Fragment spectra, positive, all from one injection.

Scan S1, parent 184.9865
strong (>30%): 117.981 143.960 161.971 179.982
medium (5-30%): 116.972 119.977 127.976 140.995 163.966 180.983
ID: Likely inorganic or metal-containing ion. Confidence 0.80. Elutes at 13.2 min.

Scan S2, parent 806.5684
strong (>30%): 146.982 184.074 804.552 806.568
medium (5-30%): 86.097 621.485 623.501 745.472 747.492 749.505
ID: By mass alone: 86.097 C5H12N+. No formula scored well. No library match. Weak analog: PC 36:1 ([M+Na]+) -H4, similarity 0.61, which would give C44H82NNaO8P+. Elutes at 11.5 min.

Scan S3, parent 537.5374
strong (>30%): 282.280 [C18H36NO+] 537.538 [C34H69N2O2+ precursor]
medium (5-30%): 281.296 [C18H37N2+] 283.283 299.307 [C18H39N2O+] 300.311
weak (<5%): 254.248 284.287
ID: Tentatively N-[2-(hexadecanoylamino)ethyl]hexadecanamide, CCCCCCCCCCCCCCCC(=O)NCCNC(=O)CCCCCCCCCCCCCCC or a related isomer (C34H68N2O2, [M+H]+). Class: Fatty Acyls. Confidence 0.51. Elutes at 11.7 min.
Structure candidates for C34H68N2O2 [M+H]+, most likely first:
  N-[2-(hexadecanoylamino)ethyl]hexadecanamide, CCCCCCCCCCCCCCCC(=O)NCCNC(=O)CCCCCCCCCCCCCCC: 0.40
  not listed: 0.60

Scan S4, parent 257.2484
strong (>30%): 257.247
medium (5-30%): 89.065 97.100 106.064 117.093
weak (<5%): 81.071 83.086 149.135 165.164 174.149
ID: The ion is C16H33O2+. This scan alone may not settle the call. Elutes at 10.6 min.

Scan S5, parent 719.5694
strong (>30%): 184.074 [C5H15NO4P+]
medium (5-30%): 185.078 577.523 578.520 [C36H68NO4+] 719.571 [C39H80N2O7P+ precursor]
weak (<5%): 125.000 359.259 364.259
ID: Ion C39H80N2O7P+, likely [M+H]+ of C39H79N2O7P; structure open. Confidence 0.88. Elutes at 13.2 min.

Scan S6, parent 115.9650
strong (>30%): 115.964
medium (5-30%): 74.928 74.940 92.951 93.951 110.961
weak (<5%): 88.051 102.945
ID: Likely inorganic or metal-containing ion. Confidence 0.80. Elutes at 13.2 min.

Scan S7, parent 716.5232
strong (>30%): 184.074 [C5H15NO4P+] 575.502
medium (5-30%): 576.508 577.507 716.529 [C39H75NO8P+ precursor]
weak (<5%): 185.075 263.241 306.276 337.272 714.547
ID: The ion is C39H75NO8P+. This scan alone may not settle the call. Confidence 0.97. Elutes at 11.3 min.

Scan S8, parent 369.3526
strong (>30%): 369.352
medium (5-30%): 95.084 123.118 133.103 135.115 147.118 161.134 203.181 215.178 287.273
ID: The ion is C27H45+. Elutes at 10.7 min.

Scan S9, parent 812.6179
strong (>30%): 184.074 [C5H15NO4P+]
medium (5-30%): 185.077 808.578 809.583 810.598 812.612 [C46H87NO8P+ precursor]
weak (<5%): 146.982 186.080
ID: Ion formula probably C46H87NO8P+. This ion alone may not settle the call. Confidence 0.58. Elutes at 11.9 min.

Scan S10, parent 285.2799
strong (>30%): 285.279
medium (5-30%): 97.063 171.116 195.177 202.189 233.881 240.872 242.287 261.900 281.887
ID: Ion formula probably C18H37O2+. This scan alone may not settle the call. Elutes at 11.5 min.

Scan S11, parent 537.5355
strong (>30%): 282.281 [C18H36NO+] 537.536 [C34H69N2O2+ precursor]
medium (5-30%): 281.294 283.283 299.308 [C18H39N2O+]
weak (<5%): 254.248 264.267 300.312 310.315
ID: Ion C34H69N2O2+, likely [M+H]+ of C34H68N2O2; structure open. This scan alone may not settle the call. Confidence 0.77. Elutes at 11.6 min.
Structure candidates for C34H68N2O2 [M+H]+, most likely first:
  N-[2-(hexadecanoylamino)ethyl]hexadecanamide, CCCCCCCCCCCCCCCC(=O)NCCNC(=O)CCCCCCCCCCCCCCC: 0.27
  2-hexyl-N-[2-(2-hexyldecanoylamino)ethyl]decanamide, CCCCCCCCC(CCCCCC)C(=O)NCCNC(=O)C(CCCCCC)CCCCCCCC: 0.03
  not listed: 0.70

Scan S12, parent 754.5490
strong (>30%): 146.982 184.073 [C7H10N3O3+] 613.558
medium (5-30%): 359.258 361.273 549.490 [C35H65O4+] 571.473 614.555 695.463 752.559
ID: A weak lead: SM 36:6;O3, C41H73N2O7P, [M+NH4]+. Confidence 0.56. Elutes at 12.6 min.

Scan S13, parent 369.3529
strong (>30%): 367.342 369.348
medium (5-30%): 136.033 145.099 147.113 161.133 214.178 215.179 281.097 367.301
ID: By mass alone: 161.133 C12H17+. No formula scored well. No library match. Elutes at 11.1 min.

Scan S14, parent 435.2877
strong (>30%): 169.027 [C4H10O5P+]
medium (5-30%): 113.000 [CH6O4P+] 367.208 435.288 [C22H44O6P+ precursor]
weak (<5%): 165.161 168.017 170.027 355.736 417.288 433.277
ID: Ion C22H44O6P+, likely [M+H]+ of C22H43O6P; structure open. This scan alone may not settle the call. Confidence 0.90. Elutes at 10.7 min.
Structure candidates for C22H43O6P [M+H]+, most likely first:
  CCCCCCCCC=CCCCCCCC=COCC(O)COP(=O)(O)OC (in silico): 0.13
  not listed: 0.87

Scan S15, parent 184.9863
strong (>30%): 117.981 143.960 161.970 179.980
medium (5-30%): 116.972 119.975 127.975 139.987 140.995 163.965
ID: Likely inorganic or metal-containing ion. Confidence 0.80. Elutes at 13.3 min.

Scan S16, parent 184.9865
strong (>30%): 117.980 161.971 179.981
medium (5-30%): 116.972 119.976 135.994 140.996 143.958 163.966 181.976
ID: Likely inorganic or metal-containing ion. Confidence 0.80. Elutes at 13.3 min.

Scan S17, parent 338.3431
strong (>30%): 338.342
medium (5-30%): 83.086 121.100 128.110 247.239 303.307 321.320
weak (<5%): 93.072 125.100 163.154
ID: The ion is C22H44NO+. Elutes at 11.7 min.

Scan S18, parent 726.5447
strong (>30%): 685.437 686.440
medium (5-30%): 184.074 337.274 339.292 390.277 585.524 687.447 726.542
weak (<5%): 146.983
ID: Ion formula probably C41H77NO7P+. This ion alone may not settle the call. Some main peaks are unassigned, so the spectrum may be mixed. Elutes at 12.4 min.

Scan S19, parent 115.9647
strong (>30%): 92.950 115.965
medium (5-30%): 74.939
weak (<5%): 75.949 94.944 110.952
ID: Likely inorganic or metal-containing ion. Confidence 0.65. Elutes at 13.3 min.

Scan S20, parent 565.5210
strong (>30%): 247.244 [C18H31+] 265.253 [C18H33O+] 283.263 [C18H35O2+]
medium (5-30%): 135.116 177.171 266.257 282.285 284.274 529.505 563.382
ID: The ion is C36H69O4+. This scan alone may not settle the call. Confidence 0.93. Elutes at 10.9 min.

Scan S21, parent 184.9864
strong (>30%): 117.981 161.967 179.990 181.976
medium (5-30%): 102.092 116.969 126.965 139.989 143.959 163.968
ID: Likely inorganic or metal-containing ion. Confidence 0.65. Elutes at 13.0 min.

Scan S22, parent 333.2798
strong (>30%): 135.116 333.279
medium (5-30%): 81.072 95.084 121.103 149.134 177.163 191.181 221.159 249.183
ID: The ion is C22H37O2+. Elutes at 10.8 min.

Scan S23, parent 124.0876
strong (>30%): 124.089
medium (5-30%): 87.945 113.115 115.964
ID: Ion formula probably C6H10N3+. This scan alone may not settle the call. Elutes at 11.7 min.

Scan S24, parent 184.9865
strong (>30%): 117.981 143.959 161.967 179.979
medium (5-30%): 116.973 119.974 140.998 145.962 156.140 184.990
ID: Likely inorganic or metal-containing ion. Confidence 0.80. Elutes at 12.7 min.

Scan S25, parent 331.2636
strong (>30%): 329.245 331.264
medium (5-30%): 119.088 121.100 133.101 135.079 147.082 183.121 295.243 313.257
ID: The ion is C22H35O2+. Elutes at 10.5 min.

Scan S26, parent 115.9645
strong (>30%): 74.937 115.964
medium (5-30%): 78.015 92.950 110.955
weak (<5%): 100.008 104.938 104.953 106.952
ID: Likely inorganic or metal-containing ion. Confidence 0.65. Elutes at 13.2 min.

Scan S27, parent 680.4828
strong (>30%): 439.205 [C26H32O4P+] 495.267 [C30H40O4P+] 551.328 663.454 [C42H64O4P+ loss of NH3] 664.461
medium (5-30%): 251.049 383.145 552.336 607.395 [C38H56O4P+ loss of C4H11N] 608.395
ID: Likely Tris(2,4-di-tert-butylphenyl)phosphate, CC(C)(C)c1ccc(OP(=O)(Oc2ccc(C(C)(C)C)cc2C(C)(C)C)Oc2ccc(C(C)(C)C)cc2C(C)(C)C)c(C(C)(C)C)c1 (C42H63O4P, [M+NH4]+). Confidence 0.82. Elutes at 12.1 min.
Structure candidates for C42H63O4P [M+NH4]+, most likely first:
  Tris(2,4-di-tert-butylphenyl)phosphate, CC(C)(C)c1ccc(OP(=O)(Oc2ccc(C(C)(C)C)cc2C(C)(C)C)Oc2ccc(C(C)(C)C)cc2C(C)(C)C)c(C(C)(C)C)c1: 0.82
  not listed: 0.18

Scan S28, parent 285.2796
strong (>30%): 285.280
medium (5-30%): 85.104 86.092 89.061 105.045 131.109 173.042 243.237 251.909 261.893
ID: Ion formula probably C18H37O2+. Elutes at 11.5 min.

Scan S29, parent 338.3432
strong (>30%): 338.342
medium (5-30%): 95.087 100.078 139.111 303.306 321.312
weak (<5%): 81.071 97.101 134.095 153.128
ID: Ion formula probably C22H44NO+. Elutes at 11.7 min.

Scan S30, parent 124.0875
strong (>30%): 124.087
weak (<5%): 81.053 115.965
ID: The ion is C6H10N3+. This scan alone may not settle the call. Elutes at 12.3 min.

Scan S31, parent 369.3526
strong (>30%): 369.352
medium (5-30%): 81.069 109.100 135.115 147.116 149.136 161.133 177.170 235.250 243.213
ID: The ion is C27H45+. Elutes at 10.7 min.

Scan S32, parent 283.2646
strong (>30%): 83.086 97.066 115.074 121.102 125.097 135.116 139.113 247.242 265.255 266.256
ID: The ion is C18H35O2+. Elutes at 10.8 min.

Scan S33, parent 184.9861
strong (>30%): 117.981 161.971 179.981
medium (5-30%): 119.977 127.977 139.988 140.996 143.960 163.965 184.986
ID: Likely inorganic or metal-containing ion. Confidence 0.80. Elutes at 13.3 min.

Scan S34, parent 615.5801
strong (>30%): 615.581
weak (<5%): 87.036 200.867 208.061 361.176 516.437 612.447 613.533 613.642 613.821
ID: Ion formula probably C38H76N2NaO2+. This ion alone may not settle the call. Elutes at 13.0 min.

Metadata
Organism: Mus musculus
Acquired on: Bruker impact HD (Q-TOF)
Preparation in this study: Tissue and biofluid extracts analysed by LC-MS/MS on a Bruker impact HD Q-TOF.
Sample metadata: treatment: poly(I:C) (maternal immune stimulation); time: embryonic day 17.5; material: colon
Data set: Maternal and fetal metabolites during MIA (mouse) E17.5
Tags: Microbiome, pregnancy, fetomaternal
